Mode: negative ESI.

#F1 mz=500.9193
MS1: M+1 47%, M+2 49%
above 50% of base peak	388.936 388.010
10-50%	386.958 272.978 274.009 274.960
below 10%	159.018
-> Likely inorganic or metal-containing ion. Confidence 0.80. Observed at 587 s. Energy setting: 35.

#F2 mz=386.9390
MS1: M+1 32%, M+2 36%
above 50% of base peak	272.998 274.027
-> Likely inorganic or metal-containing ion. This scan alone may not settle the call. Confidence 0.78. Observed at 587 s. Energy setting: 35.

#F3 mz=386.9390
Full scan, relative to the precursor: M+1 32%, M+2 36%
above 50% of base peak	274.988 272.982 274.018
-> Likely inorganic or metal-containing ion. This scan alone may not settle the call. Confidence 0.78. Observed at 588 s. Energy setting: 35.

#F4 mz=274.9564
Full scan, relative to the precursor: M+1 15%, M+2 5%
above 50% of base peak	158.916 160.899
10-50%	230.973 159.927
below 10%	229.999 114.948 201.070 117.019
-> Likely inorganic or metal-containing ion. Confidence 0.65. Observed at 592 s. Energy setting: 35.

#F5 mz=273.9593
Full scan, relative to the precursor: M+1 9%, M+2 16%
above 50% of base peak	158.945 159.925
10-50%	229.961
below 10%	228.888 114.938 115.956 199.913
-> Likely inorganic or metal-containing ion. Confidence 0.80. Observed at 592 s. Energy setting: 35.

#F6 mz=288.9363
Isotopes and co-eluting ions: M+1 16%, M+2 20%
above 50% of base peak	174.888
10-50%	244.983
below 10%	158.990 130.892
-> Likely inorganic or metal-containing ion. Confidence 0.65. Observed at 594 s. Energy setting: 35.

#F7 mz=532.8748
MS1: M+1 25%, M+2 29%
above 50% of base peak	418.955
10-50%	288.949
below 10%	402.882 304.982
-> Likely inorganic or metal-containing ion. Confidence 0.65. Observed at 594 s. Energy setting: 35.

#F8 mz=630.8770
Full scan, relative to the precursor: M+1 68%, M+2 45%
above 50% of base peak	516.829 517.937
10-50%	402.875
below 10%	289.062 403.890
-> Likely inorganic or metal-containing ion. Confidence 0.80. Observed at 600 s. Energy setting: 35.

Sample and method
Listed for the study as a whole: Petroselinum crispum, blank sample
MS platform: LTQ-FT (Thermo Fisher Scientific)
Sample metadata: organism: Petroselinum crispum; tissue: shoot; treatment: cultivation shelf grown, 15N labeled; cultivar: Paramount
Dataset: LC-MS analysis of parsley
